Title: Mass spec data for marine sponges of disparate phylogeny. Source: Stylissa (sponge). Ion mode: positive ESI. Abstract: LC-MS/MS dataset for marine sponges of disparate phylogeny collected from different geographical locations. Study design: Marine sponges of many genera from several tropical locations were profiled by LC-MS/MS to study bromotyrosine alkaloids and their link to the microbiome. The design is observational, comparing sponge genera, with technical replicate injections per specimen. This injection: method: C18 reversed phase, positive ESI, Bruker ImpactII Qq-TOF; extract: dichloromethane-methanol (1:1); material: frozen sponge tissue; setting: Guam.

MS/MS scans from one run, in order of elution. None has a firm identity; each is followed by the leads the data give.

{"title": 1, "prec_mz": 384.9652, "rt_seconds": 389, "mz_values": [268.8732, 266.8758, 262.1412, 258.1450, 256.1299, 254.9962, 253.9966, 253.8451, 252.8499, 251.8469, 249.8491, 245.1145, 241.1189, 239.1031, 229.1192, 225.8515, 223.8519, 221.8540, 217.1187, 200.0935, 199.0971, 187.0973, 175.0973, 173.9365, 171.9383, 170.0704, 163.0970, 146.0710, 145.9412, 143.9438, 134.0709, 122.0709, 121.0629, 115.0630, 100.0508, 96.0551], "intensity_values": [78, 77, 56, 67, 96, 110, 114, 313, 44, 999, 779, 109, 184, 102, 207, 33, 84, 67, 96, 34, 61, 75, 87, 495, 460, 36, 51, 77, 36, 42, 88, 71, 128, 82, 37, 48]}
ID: Low-mass fragments fit 146.0710 C8H8N3+, 134.0709 C7H8N3+, 122.0709 C6H8N3+. Formula: undetermined. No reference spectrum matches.

{"title": 2, "prec_mz": 254.2104, "rt_seconds": 389, "mz_values": [254.2108, 252.2126, 245.2059, 236.1997, 222.2024, 209.2085, 208.2049, 70.0648], "intensity_values": [999, 38, 154, 114, 80, 35, 204, 33], "assignment": ["precursor", "", "", "C15H26NO+ (H2O lost)", "", "", "C14H26N+ (CH2O2 lost)", "C4H8N+"]}
ID: Tentative composition C15H28NO2+. A better scan would help confirm this.

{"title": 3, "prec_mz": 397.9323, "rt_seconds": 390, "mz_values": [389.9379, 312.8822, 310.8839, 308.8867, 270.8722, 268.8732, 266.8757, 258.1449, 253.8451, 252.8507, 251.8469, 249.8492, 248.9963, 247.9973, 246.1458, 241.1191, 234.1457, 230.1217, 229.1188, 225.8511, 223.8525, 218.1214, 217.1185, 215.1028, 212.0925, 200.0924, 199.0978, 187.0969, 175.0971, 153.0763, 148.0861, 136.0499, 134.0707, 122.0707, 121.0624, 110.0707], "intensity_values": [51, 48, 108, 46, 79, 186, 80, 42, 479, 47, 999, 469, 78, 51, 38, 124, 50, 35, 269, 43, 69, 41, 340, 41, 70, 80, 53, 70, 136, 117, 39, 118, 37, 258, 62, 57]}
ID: Low-mass fragments fit 122.0707 C6H8N3+, 110.0707 C5H8N3+. Formula: undetermined. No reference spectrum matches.

{"title": 4, "prec_mz": 238.2153, "rt_seconds": 391, "mz_values": [238.2157, 236.2019, 231.1904, 230.2004, 229.2110, 229.1917, 224.1999, 222.2210, 222.1846, 220.2056, 216.2028, 210.1843, 208.2052, 208.1867, 206.1889, 196.1679, 194.1899, 180.1743, 166.1581, 152.1431, 110.0956, 109.1009, 107.0852, 98.0961, 96.0807, 95.0852, 93.0697, 91.0538, 84.0804, 81.0697, 79.0541, 70.0653], "intensity_values": [999, 15, 11, 45, 6, 5, 11, 17, 13, 7, 13, 13, 10, 7, 6, 7, 18, 8, 9, 5, 10, 5, 9, 8, 23, 10, 7, 5, 9, 11, 5, 9], "assignment": ["precursor", "", "", "", "", "", "C14H26NO+ (CH2 lost)", "", "C14H24NO+ (CH4 lost)", "C15H26N+ (H2O lost)", "", "C13H24NO+ (C2H4 lost)", "C14H26N+ (CH2O lost)", "", "", "", "C13H24N+ (C2H4O lost)", "C12H22N+ (C3H6O lost)", "C11H20N+ (C4H8O lost)", "C10H18N+ (C5H10O lost)", "C7H12N+", "C8H13+", "C8H11+", "C6H12N+", "C6H10N+", "C7H11+", "C7H9+", "C7H7+", "C5H10N+", "C6H9+", "C6H7+", "C4H8N+"]}
ID: C15H28NO+; most likely C15H27NO as [M+H]+. No structure assigned.

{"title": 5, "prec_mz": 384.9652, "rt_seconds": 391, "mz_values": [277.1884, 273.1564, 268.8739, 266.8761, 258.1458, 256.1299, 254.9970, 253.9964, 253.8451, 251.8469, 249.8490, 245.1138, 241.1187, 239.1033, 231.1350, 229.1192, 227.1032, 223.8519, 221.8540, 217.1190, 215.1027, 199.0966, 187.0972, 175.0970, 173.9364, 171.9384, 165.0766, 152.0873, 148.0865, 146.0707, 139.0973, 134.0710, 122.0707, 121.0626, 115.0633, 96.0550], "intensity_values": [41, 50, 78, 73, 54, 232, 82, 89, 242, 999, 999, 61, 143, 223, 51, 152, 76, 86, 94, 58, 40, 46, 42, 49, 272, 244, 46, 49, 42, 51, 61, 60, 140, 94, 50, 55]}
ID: Low-mass fragments fit 146.0707 C8H8N3+, 139.0973 C6H11N4+, 134.0710 C7H8N3+, 122.0707 C6H8N3+, 96.0550 C4H6N3+. Formula: undetermined. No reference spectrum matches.

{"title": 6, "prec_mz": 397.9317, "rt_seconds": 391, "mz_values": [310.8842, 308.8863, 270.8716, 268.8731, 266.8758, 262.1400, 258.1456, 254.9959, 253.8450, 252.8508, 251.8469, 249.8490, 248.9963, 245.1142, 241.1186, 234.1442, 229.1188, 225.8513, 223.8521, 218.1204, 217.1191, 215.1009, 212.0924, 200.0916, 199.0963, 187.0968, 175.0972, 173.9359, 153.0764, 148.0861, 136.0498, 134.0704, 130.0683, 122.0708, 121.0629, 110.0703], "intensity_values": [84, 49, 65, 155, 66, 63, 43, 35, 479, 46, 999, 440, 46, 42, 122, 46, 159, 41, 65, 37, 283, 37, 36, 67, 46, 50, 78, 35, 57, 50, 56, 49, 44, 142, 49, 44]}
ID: Low-mass fragments fit 148.0861 C8H10N3+, 122.0708 C6H8N3+. Formula: undetermined. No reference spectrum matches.

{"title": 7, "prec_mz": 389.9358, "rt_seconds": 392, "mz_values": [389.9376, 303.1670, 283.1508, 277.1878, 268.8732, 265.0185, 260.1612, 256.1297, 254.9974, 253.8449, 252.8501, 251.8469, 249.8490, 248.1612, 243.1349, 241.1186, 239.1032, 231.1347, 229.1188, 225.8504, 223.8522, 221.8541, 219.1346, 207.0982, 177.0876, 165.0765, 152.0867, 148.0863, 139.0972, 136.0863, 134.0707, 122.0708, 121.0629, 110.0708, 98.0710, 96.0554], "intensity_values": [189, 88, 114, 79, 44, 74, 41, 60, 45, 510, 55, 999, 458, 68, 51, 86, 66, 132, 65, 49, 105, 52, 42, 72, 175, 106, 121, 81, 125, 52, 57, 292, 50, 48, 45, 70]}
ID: Low-mass fragments fit 148.0863 C8H10N3+, 139.0972 C6H11N4+, 136.0863 C7H10N3+, 134.0707 C7H8N3+, 122.0708 C6H8N3+, 96.0554 C4H6N3+. Formula: undetermined. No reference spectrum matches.

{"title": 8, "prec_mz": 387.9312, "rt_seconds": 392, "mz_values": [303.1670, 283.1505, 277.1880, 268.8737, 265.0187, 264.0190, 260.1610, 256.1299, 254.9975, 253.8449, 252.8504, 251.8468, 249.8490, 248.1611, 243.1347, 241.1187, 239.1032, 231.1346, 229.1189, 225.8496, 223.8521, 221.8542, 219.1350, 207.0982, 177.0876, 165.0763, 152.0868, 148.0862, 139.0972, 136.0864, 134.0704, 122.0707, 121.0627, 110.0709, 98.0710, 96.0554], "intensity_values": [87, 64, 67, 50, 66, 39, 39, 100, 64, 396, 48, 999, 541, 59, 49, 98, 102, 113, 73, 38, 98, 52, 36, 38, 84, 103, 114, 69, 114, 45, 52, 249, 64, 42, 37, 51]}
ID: Low-mass fragments fit 148.0862 C8H10N3+, 139.0972 C6H11N4+, 134.0704 C7H8N3+, 122.0707 C6H8N3+, 96.0554 C4H6N3+. Formula: undetermined. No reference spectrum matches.

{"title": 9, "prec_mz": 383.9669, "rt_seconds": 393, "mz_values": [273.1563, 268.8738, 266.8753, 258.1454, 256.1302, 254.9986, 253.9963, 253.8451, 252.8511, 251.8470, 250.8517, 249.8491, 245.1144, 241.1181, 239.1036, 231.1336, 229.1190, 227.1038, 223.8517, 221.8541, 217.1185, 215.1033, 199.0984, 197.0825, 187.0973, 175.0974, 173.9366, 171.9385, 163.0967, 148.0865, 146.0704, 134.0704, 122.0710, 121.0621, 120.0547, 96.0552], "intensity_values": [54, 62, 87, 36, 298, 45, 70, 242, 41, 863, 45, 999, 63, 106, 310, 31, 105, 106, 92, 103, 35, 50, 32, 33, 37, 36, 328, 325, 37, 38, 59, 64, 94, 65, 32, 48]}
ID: Low-mass fragments fit 146.0704 C8H8N3+, 134.0704 C7H8N3+, 122.0710 C6H8N3+. Formula: undetermined. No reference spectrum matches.

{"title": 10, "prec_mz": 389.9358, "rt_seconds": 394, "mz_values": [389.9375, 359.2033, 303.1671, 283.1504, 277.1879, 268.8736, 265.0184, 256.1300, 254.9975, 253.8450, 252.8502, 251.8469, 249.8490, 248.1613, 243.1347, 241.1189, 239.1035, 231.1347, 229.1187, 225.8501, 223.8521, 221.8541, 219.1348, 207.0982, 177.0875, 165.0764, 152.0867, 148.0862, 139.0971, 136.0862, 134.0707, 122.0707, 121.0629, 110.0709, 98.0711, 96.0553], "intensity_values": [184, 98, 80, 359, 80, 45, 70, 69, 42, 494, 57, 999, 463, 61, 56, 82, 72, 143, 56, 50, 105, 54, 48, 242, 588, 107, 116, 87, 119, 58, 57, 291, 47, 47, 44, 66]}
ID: Low-mass fragments fit 148.0862 C8H10N3+, 139.0971 C6H11N4+, 136.0862 C7H10N3+, 134.0707 C7H8N3+, 122.0707 C6H8N3+, 96.0553 C4H6N3+. Formula: undetermined. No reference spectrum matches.

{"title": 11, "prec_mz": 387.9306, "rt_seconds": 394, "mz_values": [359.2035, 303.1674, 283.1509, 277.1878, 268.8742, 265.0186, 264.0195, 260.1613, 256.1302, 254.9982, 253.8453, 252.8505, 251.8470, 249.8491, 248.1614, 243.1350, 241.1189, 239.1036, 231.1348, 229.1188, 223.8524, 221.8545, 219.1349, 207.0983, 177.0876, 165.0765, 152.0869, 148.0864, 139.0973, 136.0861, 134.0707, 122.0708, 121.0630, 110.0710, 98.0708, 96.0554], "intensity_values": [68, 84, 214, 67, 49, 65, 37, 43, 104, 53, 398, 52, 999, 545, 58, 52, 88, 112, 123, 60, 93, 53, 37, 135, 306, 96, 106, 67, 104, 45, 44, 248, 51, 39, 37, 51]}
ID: Low-mass fragments fit 148.0864 C8H10N3+, 139.0973 C6H11N4+, 122.0708 C6H8N3+, 96.0554 C4H6N3+. Formula: undetermined. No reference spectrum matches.

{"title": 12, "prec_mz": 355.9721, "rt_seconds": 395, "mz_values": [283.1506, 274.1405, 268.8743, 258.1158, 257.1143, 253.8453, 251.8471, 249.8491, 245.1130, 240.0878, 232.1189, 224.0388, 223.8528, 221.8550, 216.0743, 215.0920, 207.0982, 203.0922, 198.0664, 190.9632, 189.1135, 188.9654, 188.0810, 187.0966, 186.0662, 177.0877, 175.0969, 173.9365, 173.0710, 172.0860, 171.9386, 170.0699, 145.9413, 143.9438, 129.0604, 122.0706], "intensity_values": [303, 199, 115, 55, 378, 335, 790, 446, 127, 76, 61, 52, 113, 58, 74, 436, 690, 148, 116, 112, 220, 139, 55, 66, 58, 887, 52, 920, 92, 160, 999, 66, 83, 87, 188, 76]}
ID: Low-mass fragments fit 122.0706 C6H8N3+. Formula: undetermined. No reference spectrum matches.

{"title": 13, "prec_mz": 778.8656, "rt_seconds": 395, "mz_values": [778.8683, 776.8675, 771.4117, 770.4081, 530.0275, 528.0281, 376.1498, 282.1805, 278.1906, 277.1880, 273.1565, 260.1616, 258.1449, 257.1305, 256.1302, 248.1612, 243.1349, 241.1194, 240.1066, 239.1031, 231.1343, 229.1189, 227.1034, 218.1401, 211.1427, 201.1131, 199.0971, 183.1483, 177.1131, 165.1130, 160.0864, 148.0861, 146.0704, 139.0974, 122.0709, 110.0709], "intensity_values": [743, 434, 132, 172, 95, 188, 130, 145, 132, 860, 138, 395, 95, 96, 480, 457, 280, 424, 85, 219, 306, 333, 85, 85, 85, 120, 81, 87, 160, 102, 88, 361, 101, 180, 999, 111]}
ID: Low-mass fragments fit 165.1130 C8H13N4+, 160.0864 C9H10N3+, 148.0861 C8H10N3+, 146.0704 C8H8N3+, 139.0974 C6H11N4+, 122.0709 C6H8N3+, 110.0709 C5H8N3+. Formula: undetermined. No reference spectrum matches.

{"title": 14, "prec_mz": 359.2026, "rt_seconds": 396, "mz_values": [283.1511, 274.1408, 257.1152, 253.8456, 253.1406, 251.8469, 249.8494, 215.0923, 208.1010, 207.0984, 189.1127, 178.0903, 177.0878, 173.9368, 171.9391], "intensity_values": [244, 35, 55, 85, 31, 159, 47, 84, 58, 659, 34, 81, 999, 203, 142], "assignment": ["C11H19N6O3+ (C3H8O2 lost)", "", "C12H13N6O+", "", "", "", "", "C11H11N4O+", "", "", "", "", "C7H9N6+", "", ""]}
ID: Ion formula C14H27N6O5+; adduct and structure open. Likely class: Organonitrogen compounds.
Chance of each structure for C14H28N6O6 [M+H-H2O]+: 0.30 COCN(CO)c1nc(N(COC)COC)nc(N(COC)COC)n1 | 0.70 none of these

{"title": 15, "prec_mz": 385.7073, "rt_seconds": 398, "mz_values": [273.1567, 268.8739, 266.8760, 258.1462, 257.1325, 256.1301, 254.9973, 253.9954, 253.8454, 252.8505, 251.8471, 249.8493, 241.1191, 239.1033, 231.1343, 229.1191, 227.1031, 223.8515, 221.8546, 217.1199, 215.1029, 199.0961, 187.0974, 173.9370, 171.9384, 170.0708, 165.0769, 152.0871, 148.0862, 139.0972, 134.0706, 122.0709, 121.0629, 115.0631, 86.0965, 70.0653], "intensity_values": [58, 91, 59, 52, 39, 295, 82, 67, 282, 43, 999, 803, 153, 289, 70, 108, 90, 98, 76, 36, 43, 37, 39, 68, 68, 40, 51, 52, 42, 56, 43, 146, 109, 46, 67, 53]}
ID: Low-mass fragments fit 139.0972 C6H11N4+, 122.0709 C6H8N3+, 86.0965 C5H12N+, 70.0653 C4H8N+. Formula: undetermined. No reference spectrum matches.
